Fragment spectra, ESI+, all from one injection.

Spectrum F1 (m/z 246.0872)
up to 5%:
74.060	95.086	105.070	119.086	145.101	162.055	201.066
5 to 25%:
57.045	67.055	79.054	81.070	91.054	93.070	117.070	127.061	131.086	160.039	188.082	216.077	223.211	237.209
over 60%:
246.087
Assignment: Precursor loses CH2O to 216.077, CH3NO to 201.066. By mass alone: 131.086 C10H11+, 117.070 C9H9+, 93.070 C7H9+, 91.054 C7H7+, 81.070 C6H9+, 79.054 C6H7+, 67.055 C5H7+, 57.045 C2H5N2+. Possible markers: 91.054 (benzyl or tropylium). Ranked ion formulas (unconfirmed): C12H12N3O3+ (score 0.82, explains 83%). If right, neutral C12H11N3O3, [M+H]+. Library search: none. Retention time: 249 s.

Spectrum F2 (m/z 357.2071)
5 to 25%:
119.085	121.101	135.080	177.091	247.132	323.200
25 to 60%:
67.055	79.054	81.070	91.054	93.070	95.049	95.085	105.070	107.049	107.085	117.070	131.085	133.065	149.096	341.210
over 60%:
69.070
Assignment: The ion is C22H29O4+. A better scan would help confirm this. Retention time: 250 s.
Structure candidates for C22H30O5 [M+H-H2O]+, most likely first: Cicaprost, CCC#CCC(C)C(O)C#CC1C(O)CC2CC(=CCOCC(=O)O)CC21, p=0.05; not listed, p=0.95

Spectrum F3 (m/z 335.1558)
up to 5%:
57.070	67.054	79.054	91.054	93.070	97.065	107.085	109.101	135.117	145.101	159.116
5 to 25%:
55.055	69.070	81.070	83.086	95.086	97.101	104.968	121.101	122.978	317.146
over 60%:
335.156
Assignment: Precursor loses H2O to 317.146. By mass alone: 121.101 C9H13+, 97.101 C7H13+, 95.086 C7H11+, 93.070 C7H9+, 83.086 C6H11+, 81.070 C6H9+, 69.070 C5H9+, 67.054 C5H7+. Ranked ion formulas (unconfirmed): C21H20FN2O+ (score 0.77, explains 82%); C12H23N4O7+ (score 0.20, explains 82%). If right, neutral C21H19FN2O, [M+H]+. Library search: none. Retention time: 251 s.

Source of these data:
Source given for the study: environmental samples
Mass spectrometer: Q Exactive
Study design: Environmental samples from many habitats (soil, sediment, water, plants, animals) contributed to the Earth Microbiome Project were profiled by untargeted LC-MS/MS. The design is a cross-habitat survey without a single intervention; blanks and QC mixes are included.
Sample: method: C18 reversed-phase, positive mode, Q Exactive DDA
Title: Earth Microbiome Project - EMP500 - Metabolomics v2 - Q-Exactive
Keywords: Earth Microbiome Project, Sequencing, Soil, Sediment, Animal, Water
